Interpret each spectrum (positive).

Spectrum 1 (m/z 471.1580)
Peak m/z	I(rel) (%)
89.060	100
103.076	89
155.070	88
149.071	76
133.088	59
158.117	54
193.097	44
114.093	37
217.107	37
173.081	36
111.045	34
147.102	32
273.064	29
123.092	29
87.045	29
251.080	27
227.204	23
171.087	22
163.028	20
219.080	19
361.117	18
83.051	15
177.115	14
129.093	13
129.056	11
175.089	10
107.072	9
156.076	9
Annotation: By mass alone: 123.092 C7H11N2+, 114.093 C6H12NO+, 89.060 C4H9O2+, 87.045 C4H7O2+, 83.051 C5H7O+. Commonly read as 89.060 (polyethylene glycol unit), though other structures fit. It comes off at 4.4 min.

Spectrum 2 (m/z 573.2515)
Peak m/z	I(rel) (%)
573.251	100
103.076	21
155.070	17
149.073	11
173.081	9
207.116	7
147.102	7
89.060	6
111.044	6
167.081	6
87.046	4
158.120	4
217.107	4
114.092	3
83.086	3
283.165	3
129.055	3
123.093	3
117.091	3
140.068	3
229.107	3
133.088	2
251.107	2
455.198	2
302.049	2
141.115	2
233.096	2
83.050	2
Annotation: Ion formula probably C25H42NaO13+. This ion alone may not settle the call. Confidence 0.61. It comes off at 4.4 min.
Annotated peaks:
  83.050: C5H7O+
  83.086: C6H11+
  87.046: C4H7O2+
  89.060: C4H9O2+
  103.076: C5H11O2+
  111.044: C6H7O2+
  117.091: C6H13O2+
  129.055: C6H9O3+
  133.088: C6H13O3+
  147.102: C7H15O3+
  573.251: C25H42NaO13+ precursor

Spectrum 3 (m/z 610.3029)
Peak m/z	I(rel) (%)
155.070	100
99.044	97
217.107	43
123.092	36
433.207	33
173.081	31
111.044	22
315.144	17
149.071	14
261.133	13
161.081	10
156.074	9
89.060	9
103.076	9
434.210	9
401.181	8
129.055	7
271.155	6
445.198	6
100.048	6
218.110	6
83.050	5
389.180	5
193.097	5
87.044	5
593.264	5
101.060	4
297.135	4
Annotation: Ion C27H48NO14+, likely [M+NH4]+ of C27H44O14; structure open. Confidence 0.81. It comes off at 4.4 min.
Annotated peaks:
  83.050: C5H7O+
  87.044: C4H7O2+
  89.060: C4H9O2+
  99.044: C5H7O2+
  101.060: C5H9O2+
  103.076: C5H11O2+
  111.044: C6H7O2+
  129.055: C6H9O3+
  161.081: C7H13O4+
  217.107: C10H17O5+
  261.133: C12H21O6+
  271.155: C14H23O5+
  297.135: C15H21O6+
  315.144: C15H23O7+
  389.180: C18H29O9+
  401.181: C19H29O9+
  433.207: C20H33O10+ (C7H15NO4 lost)

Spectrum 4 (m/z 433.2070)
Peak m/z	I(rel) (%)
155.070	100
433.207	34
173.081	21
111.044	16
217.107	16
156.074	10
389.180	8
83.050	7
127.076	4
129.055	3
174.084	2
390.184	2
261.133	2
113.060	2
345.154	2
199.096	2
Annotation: [M+H]+ of C20H32O10; best candidate, uncertain: 1,4,7,14,17,20-hexaoxacyclohexacosane-8,13,21,26-tetrone, O=C1CCCCC(=O)OCCOCCOC(=O)CCCCC(=O)OCCOCCO1. Class: Carboxylic acids and derivatives. Confidence 0.67. It comes off at 4.4 min.
Possible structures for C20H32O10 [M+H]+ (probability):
  1,4,7,14,17,20-hexaoxacyclohexacosane-8,13,21,26-tetrone, O=C1CCCCC(=O)OCCOCCOC(=O)CCCCC(=O)OCCOCCO1 (67%)
  none of these (33%)
Annotated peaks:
  83.050: C5H7O+
  111.044: C6H7O2+
  127.076: C7H11O2+
  217.107: C10H17O5+
  389.180: C18H29O9+ (C2H4O lost)
  433.207: C20H33O10+ precursor

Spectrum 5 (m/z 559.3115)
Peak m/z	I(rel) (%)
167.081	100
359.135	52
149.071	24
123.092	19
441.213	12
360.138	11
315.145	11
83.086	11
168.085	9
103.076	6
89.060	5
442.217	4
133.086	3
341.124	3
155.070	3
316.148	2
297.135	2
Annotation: By mass alone: 123.092 C7H11N2+, 83.086 C6H11+. It comes off at 4.4 min.

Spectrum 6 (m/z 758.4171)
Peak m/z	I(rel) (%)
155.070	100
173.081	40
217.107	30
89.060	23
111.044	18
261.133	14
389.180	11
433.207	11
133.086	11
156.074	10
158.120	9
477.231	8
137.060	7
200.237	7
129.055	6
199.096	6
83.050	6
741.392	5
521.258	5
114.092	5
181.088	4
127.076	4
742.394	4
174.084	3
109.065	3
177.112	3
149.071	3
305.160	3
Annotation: Ion formula probably C34H64NO17+. Confidence 0.60. It comes off at 4.4 min.
Annotated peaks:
  83.050: C5H7O+
  89.060: C4H9O2+
  111.044: C6H7O2+
  127.076: C7H11O2+
  129.055: C6H9O3+
  133.086: C6H13O3+
  137.060: C8H9O2+
  199.096: C10H15O4+
  200.237: C13H30N+
  217.107: C10H17O5+
  261.133: C12H21O6+
  389.180: C18H29O9+
  433.207: C20H33O10+
  477.231: C22H37O11+
  521.258: C24H41O12+
  741.392: C34H61O17+ (NH3 lost)

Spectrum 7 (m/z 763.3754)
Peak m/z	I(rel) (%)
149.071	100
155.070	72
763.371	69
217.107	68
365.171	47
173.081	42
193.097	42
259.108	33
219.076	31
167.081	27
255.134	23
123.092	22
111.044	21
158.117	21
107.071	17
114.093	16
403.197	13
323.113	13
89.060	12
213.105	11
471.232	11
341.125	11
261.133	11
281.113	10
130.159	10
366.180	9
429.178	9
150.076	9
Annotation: By mass alone: 130.159 C8H20N+, 114.093 C6H12NO+, 107.071 C4H11O3+, 89.060 C4H9O2+. It comes off at 4.4 min.

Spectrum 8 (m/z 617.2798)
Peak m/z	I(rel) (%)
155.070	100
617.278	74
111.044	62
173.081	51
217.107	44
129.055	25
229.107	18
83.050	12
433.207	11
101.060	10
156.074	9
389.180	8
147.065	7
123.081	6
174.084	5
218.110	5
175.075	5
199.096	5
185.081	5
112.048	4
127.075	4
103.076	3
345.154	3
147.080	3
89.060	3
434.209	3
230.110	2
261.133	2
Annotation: Ion C27H46NaO14+, likely [M+Na]+ of C27H46O14; structure open. This ion alone may not settle the call. Confidence 0.76. It comes off at 4.4 min.
Annotated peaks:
  83.050: C5H7O+
  101.060: C5H9O2+
  111.044: C6H7O2+
  123.081: C8H11O+
  129.055: C6H9O3+
  147.065: C6H11O4+
  185.081: C9H13O4+
  617.278: C27H46NaO14+ precursor

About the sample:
Sample origin: Homo sapiens
Acquired on: Q Exactive
Study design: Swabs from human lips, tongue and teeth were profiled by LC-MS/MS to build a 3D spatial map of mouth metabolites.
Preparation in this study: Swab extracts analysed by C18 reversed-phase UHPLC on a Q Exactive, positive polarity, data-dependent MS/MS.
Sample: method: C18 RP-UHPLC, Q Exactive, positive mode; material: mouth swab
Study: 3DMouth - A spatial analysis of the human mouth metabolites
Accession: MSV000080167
